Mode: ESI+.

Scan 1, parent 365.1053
1. 365.1048 100 = precursor
2. 203.0520 29 = C6H12NaO6+
3. 121.0647 10 = C8H9O+
4. 185.0437 10 = C8H9O5+
5. 138.0914 6
6. 204.0537 4
7. 116.0711 3
8. 160.0762 2
9. 229.0932 1
10. 122.0688 1
11. 150.0930 1
12. 145.0476 1 = C4H10NaO4+
Call: C12H22NaO11+; most likely C12H22O11 as [M+Na]+. No structure assigned. Elutes at 0.3 min.

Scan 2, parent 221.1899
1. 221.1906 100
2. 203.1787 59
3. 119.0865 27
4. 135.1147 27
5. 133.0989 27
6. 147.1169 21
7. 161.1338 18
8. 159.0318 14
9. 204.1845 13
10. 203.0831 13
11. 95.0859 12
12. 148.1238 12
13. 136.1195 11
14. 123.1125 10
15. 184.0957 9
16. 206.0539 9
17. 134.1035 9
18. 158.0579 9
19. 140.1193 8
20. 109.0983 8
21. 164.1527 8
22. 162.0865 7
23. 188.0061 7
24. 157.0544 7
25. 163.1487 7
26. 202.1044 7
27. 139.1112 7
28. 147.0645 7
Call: Ion formula C15H25O+; adduct and structure open. Elutes at 0.6 min.

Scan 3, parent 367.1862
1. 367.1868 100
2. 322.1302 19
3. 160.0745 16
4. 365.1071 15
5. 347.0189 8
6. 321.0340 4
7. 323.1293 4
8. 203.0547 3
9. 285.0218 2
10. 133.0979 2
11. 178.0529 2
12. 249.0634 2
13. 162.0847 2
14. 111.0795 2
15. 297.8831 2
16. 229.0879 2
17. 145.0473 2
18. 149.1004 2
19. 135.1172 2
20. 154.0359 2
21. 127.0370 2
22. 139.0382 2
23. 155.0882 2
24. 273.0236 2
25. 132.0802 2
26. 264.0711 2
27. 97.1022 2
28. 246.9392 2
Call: Ion formula C18H27N2O6+; adduct and structure open. A better scan would help confirm this. Elutes at 0.7 min.

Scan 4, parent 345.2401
1. 116.0708 100
2. 243.1731 99 = C17H23O+
3. 81.0308 52 = C3H6NaO+
4. 125.0575 46 = C5H10NaO2+
5. 345.2405 46 = precursor
6. 117.0727 18
7. 327.1595 16
8. 133.0995 11
9. 119.0871 9
10. 229.0862 9
11. 328.1722 7
12. 239.0688 7
13. 182.0803 7
14. 306.0854 7
15. 83.0858 7 = C6H11+
16. 127.0354 6
17. 143.0376 6
18. 212.0682 6
19. 147.1140 6
20. 135.1136 6
21. 177.0511 6 = C8H10NaO3+
22. 267.1472 6
23. 107.0851 5 = C8H11+
24. 184.0638 5
25. 241.0585 5
26. 162.1356 5
27. 182.0431 5
28. 313.1108 5
Call: Ion formula probably C20H34NaO3+. A better scan would help confirm this. Elutes at 0.4 min.

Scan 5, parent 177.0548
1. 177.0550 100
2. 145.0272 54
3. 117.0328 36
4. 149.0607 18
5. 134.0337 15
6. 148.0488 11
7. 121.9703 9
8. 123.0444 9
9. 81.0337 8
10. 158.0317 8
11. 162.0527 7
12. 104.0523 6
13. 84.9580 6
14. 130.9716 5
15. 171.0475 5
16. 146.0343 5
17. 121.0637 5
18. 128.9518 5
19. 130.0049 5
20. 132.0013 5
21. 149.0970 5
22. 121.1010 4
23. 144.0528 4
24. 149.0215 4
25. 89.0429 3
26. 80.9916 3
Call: C10H9O3+; most likely C10H8O3 as [M+H]+. No structure assigned. Elutes at 0.6 min.

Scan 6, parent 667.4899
1. 345.2419 100 = C22H33O3+
2. 243.1720 35 = C15H24NaO+
3. 346.2426 25
4. 349.1426 21
5. 81.0307 17 = C3H6NaO+
6. 125.0558 14
7. 327.1581 13 = C20H23O4+
8. 344.1004 8
9. 399.1249 8
10. 107.0848 7 = C8H11+
11. 244.1775 7
12. 229.0897 7
13. 289.0891 6
14. 163.1458 6
15. 184.1061 6
16. 337.0576 6
17. 160.9941 5
18. 437.1601 5
19. 182.0384 5
20. 241.0503 4
21. 379.1785 4
22. 426.1544 4
23. 486.3602 4
Call: Ion formula probably C40H68NaO6+. Elutes at 0.7 min.

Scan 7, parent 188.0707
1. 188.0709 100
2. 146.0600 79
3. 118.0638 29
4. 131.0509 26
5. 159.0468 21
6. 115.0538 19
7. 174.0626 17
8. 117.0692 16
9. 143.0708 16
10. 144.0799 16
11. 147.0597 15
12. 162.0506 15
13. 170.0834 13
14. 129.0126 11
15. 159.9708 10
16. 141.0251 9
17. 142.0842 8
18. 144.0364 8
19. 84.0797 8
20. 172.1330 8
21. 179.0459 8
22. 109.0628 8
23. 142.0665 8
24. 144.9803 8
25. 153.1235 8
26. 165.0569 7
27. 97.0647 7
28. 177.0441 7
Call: Ion formula C11H10NO2+; adduct and structure open. Elutes at 0.5 min.

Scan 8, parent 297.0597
1. 105.0338 100 = C7H5O+
2. 231.1058 12
3. 175.0406 11
4. 229.0833 7
5. 106.0341 6
6. 121.0640 6 = C8H9O+
7. 81.0701 5 = C6H9+
8. 213.0556 4
9. 286.0536 4
10. 297.0560 4
Call: Ion formula probably C13H13O8+. A better scan would help confirm this. Elutes at 0.4 min.

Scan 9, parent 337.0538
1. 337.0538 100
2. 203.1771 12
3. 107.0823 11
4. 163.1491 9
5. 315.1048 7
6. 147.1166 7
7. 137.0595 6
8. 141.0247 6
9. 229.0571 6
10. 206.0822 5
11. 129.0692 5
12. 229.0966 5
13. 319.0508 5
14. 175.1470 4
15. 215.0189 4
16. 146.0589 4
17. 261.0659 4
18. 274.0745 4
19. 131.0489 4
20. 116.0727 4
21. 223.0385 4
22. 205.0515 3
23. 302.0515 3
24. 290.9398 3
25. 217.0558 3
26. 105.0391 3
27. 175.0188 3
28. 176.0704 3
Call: Low-mass fragments fit 129.0692 C10H9+. No formula scored well. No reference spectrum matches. Elutes at 0.5 min.

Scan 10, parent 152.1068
1. 121.0653 100 = C8H9O+
2. 152.1073 41 = precursor
3. 93.0719 7
4. 122.0719 6
Call: Ion formula C9H14NO+; adduct and structure open. A better scan would help confirm this. Elutes at 0.6 min.

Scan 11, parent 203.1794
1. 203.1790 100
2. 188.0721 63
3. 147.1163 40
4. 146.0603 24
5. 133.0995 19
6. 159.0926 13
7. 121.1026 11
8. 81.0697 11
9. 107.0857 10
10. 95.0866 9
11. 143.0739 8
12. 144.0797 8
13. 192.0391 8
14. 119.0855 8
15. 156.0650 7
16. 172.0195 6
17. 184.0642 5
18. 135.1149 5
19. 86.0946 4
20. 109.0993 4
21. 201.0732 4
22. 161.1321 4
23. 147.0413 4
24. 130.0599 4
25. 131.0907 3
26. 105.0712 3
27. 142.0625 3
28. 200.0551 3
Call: Ion formula C15H23+; adduct and structure open. Elutes at 0.5 min.

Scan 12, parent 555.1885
1. 289.0901 100 = C10H18NaO8+
2. 327.1588 23
3. 203.0521 17 = C6H12NaO6+
4. 290.0946 13
5. 229.0839 5
6. 328.1639 5
Call: Ion formula probably C20H36NaO16+. Elutes at 0.5 min.

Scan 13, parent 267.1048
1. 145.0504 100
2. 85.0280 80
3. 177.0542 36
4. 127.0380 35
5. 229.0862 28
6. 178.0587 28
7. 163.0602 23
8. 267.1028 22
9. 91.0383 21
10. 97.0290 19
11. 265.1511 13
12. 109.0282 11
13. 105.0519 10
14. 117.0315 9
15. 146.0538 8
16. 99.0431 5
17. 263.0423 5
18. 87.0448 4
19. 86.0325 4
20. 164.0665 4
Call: Low-mass fragments fit 109.0282 C6H5O2+, 91.0383 C3H7O3+, 85.0280 C4H5O2+. No formula scored well. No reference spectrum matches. Elutes at 0.6 min.

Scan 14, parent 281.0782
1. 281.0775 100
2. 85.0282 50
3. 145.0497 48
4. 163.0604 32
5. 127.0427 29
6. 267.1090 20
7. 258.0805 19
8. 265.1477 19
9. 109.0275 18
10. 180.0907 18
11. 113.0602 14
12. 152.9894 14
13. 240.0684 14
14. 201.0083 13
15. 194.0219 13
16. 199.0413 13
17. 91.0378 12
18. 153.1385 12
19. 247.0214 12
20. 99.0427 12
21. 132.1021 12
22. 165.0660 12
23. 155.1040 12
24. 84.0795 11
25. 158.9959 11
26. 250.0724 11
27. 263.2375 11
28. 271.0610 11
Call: Low-mass fragments fit 145.0497 C6H9O4+, 113.0602 C6H9O2+, 85.0282 C4H5O2+. No formula scored well. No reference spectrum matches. Elutes at 0.4 min.

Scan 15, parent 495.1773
1. 265.0842 100 = C15H14NaO3+
2. 229.0863 77 = C14H13O3+
3. 267.0988 43 = C15H16NaO3+
4. 251.0682 24 = C14H12NaO3+
5. 230.0869 20
6. 266.0877 17
7. 268.1009 13
8. 265.1538 11
9. 177.0559 8
10. 269.0824 7
11. 175.0369 5 = C8H8NaO3+
12. 285.1088 5 = C15H18NaO4+
13. 267.0417 4
Call: Ion formula probably C29H28NaO6+. Elutes at 0.6 min.

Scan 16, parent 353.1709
1. 353.1722 100 = precursor
2. 160.0754 85 = C10H10NO+
3. 322.1291 24 = C16H20NO6+
4. 148.0757 21 = C9H10NO+
5. 310.1298 18
6. 351.0582 17
7. 191.1152 11
8. 177.0075 10
9. 127.0374 10
10. 229.0846 8
11. 221.0368 7
12. 185.0183 7 = C6H5N2O5+
13. 263.0418 6
14. 123.0557 6 = C6H7N2O+
15. 178.0576 6
16. 163.1344 6
17. 119.0437 5
18. 161.0777 5
19. 177.0434 5
20. 351.1539 5
21. 145.0466 5
22. 195.0346 5
23. 155.1155 5
24. 97.0294 4
25. 203.0220 4
26. 192.0639 4
27. 234.9858 4
28. 288.0392 4
Call: Tentatively CNCCc1c[nH]c2ccc(OC3OC(CO)C(O)C(O)C3O)cc12 or a related isomer (C17H24N2O6, [M+H]+). Elutes at 0.6 min.
Chance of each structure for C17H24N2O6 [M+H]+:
CNCCc1c[nH]c2ccc(OC3OC(CO)C(O)C(O)C3O)cc12 0.56
CNCCc1c[nH]c2cc(OC3OC(CO)C(O)C(O)C3O)ccc12 (in silico) 0.03
not listed 0.41

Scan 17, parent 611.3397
1. 289.0901 100 = C10H18NaO8+
2. 203.0518 19 = C6H12NaO6+
3. 290.0926 12
4. 127.0347 6
5. 344.0928 4
Call: Ion formula probably C30H52NaO11+. Elutes at 0.6 min.

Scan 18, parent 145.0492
1. 127.0391 100 = C6H7O3+
2. 85.0285 35 = C4H5O2+
3. 97.0264 35
4. 145.0495 33 = precursor
5. 99.0433 21 = C5H7O2+
6. 91.0550 20
7. 81.0324 16 = C5H5O+
8. 89.0325 12
9. 108.0449 10
10. 139.8973 10
11. 106.0084 9
12. 126.0557 9
13. 90.0392 9
14. 117.0550 8 = C5H9O3+
15. 118.0654 8
16. 124.8595 8
17. 84.0814 7
18. 124.9511 5
19. 84.9599 5
20. 143.0727 4
21. 125.9843 4
Call: Ion formula C6H9O4+; adduct and structure open. A better scan would help confirm this. Elutes at 0.6 min.

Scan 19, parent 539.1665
1. 281.0782 100 = C15H14NaO4+
2. 229.0847 51
3. 282.0837 30
4. 175.0382 18 = C10H7O3+
5. 299.0874 17
6. 259.0950 10
7. 311.1271 8 = C19H19O4+
8. 177.0547 6 = C10H9O3+
9. 224.0536 5
10. 283.0801 5
11. 205.0879 5
12. 435.1456 5
13. 251.0665 5
14. 260.0954 5
15. 275.1075 5
16. 151.0383 5 = C8H7O3+
17. 215.1293 5
18. 290.0790 5
19. 169.0086 4
20. 337.0505 4
21. 424.1303 4
22. 187.0388 4 = C11H7O3+
23. 230.0862 4
24. 327.0438 4
Call: Ion formula C30H28NaO8+; adduct and structure open. A better scan would help confirm this. Elutes at 0.7 min.

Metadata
Sample origin: Citrus sinensis
Acquired on: maXis 4G
Preparation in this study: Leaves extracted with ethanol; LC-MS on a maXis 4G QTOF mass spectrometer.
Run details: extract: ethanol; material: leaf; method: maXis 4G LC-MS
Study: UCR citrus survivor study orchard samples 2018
